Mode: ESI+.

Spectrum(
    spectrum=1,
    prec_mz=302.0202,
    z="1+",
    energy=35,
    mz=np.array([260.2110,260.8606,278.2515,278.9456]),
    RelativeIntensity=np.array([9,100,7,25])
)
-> Reads as inorganic or metal-containing ion. Confidence 0.65. It comes off at 21.3 min.

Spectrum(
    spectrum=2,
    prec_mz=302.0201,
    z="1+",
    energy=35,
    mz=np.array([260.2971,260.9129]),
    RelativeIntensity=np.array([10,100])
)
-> Reads as inorganic or metal-containing ion. Confidence 0.65. It comes off at 21.3 min.

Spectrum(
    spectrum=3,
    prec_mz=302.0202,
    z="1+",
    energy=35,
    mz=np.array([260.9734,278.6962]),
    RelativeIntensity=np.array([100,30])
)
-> Reads as inorganic or metal-containing ion. Confidence 0.65. It comes off at 21.4 min.

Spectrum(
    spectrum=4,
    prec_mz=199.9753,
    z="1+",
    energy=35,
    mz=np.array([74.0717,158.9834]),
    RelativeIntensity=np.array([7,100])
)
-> Reads as inorganic or metal-containing ion. Confidence 0.65. The spectrum may be mixed. It comes off at 21.4 min.

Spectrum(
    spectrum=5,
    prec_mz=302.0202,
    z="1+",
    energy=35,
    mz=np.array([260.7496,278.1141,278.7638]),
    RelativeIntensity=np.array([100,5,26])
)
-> Reads as inorganic or metal-containing ion. Confidence 0.65. It comes off at 21.4 min.

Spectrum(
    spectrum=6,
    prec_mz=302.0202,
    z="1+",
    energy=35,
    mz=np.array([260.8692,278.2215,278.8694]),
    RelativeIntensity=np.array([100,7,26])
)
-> Reads as inorganic or metal-containing ion. Confidence 0.80. It comes off at 21.5 min.

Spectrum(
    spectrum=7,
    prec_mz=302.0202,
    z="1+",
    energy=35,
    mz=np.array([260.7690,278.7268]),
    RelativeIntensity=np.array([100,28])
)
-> Reads as inorganic or metal-containing ion. This scan alone may not settle the call. Confidence 0.78. It comes off at 21.5 min.

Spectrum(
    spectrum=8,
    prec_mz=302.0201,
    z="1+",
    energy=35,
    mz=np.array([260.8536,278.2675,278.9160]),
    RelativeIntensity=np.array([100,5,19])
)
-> Reads as inorganic or metal-containing ion. Confidence 0.65. It comes off at 21.6 min.

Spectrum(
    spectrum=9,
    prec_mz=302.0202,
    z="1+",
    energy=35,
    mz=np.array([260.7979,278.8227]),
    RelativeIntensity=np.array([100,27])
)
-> Reads as inorganic or metal-containing ion. Confidence 0.80. It comes off at 21.6 min.

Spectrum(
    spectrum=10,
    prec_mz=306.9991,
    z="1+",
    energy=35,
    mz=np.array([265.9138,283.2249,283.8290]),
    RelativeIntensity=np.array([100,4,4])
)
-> Reads as inorganic or metal-containing ion. Confidence 0.65. It comes off at 21.6 min.

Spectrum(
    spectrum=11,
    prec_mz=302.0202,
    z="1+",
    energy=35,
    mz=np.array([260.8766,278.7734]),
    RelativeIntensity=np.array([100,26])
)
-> Reads as inorganic or metal-containing ion. Confidence 0.65. It comes off at 21.6 min.

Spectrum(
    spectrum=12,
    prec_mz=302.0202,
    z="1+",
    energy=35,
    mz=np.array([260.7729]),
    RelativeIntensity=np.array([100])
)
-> Reads as inorganic or metal-containing ion. Confidence 0.65. It comes off at 21.7 min.

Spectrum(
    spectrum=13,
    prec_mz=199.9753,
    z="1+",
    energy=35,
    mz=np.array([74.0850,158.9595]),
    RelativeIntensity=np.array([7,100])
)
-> Reads as inorganic or metal-containing ion. Confidence 0.65. The spectrum may be mixed. It comes off at 21.8 min.

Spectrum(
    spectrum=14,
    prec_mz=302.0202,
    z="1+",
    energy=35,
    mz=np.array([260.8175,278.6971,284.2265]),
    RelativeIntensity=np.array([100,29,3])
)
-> Reads as inorganic or metal-containing ion. Confidence 0.65. It comes off at 21.8 min.

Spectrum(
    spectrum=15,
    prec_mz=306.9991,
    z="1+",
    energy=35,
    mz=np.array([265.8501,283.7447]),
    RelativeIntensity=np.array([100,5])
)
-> Reads as inorganic or metal-containing ion. Confidence 0.65. It comes off at 21.8 min.

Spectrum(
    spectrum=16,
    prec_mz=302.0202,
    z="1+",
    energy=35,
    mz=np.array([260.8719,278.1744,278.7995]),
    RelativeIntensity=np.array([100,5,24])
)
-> Reads as inorganic or metal-containing ion. Confidence 0.65. It comes off at 21.8 min.

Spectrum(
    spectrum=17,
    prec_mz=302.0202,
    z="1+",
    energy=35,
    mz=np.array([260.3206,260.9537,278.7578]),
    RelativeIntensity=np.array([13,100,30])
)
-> Reads as inorganic or metal-containing ion. Confidence 0.65. It comes off at 21.9 min.

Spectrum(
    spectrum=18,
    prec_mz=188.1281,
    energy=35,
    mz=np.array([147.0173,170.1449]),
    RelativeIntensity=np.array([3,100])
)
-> Best ion formula, uncertain: C9H18NO3+. This scan alone may not settle the call. Some main peaks are unassigned, so the spectrum may be mixed. It comes off at 21.9 min.

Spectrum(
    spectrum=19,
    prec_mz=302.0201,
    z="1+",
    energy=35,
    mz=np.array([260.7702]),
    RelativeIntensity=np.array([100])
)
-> Reads as inorganic or metal-containing ion. Confidence 0.65. It comes off at 22.0 min.

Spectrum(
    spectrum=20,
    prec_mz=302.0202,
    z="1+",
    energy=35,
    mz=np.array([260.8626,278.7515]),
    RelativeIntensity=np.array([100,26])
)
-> Reads as inorganic or metal-containing ion. Confidence 0.65. It comes off at 22.0 min.

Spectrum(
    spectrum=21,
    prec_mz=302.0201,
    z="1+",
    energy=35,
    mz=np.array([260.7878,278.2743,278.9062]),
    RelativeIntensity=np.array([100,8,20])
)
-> Reads as inorganic or metal-containing ion. Confidence 0.65. It comes off at 22.1 min.

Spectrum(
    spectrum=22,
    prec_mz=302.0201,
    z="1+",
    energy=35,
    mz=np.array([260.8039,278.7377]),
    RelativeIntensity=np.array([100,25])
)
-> Reads as inorganic or metal-containing ion. Confidence 0.65. It comes off at 22.2 min.

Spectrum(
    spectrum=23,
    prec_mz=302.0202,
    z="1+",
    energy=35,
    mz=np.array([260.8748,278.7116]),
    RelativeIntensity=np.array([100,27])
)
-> Reads as inorganic or metal-containing ion. Confidence 0.65. It comes off at 22.2 min.

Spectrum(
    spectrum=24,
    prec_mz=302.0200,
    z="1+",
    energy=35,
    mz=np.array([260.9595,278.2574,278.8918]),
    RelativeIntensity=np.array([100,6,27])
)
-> Reads as inorganic or metal-containing ion. Confidence 0.65. It comes off at 22.3 min.

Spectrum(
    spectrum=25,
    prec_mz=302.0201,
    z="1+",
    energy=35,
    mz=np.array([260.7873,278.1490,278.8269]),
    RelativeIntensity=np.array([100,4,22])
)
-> Reads as inorganic or metal-containing ion. Confidence 0.65. It comes off at 22.3 min.

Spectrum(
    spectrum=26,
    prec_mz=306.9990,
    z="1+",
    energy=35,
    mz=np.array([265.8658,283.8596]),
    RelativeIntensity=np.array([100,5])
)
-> Reads as inorganic or metal-containing ion. Confidence 0.65. It comes off at 22.4 min.

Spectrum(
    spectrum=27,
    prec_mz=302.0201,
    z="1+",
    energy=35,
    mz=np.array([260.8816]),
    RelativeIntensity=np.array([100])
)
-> Reads as inorganic or metal-containing ion. Confidence 0.65. It comes off at 22.4 min.

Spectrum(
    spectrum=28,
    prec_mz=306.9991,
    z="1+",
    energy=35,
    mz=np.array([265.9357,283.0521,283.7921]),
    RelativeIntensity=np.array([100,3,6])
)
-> Reads as inorganic or metal-containing ion. Confidence 0.65. It comes off at 22.4 min.

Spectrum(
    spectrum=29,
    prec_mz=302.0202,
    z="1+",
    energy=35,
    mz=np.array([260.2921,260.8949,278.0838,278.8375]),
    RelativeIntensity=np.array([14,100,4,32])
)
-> Reads as inorganic or metal-containing ion. Confidence 0.65. It comes off at 22.4 min.

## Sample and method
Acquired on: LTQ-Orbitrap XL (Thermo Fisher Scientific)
Run details: a blank or control run
Project: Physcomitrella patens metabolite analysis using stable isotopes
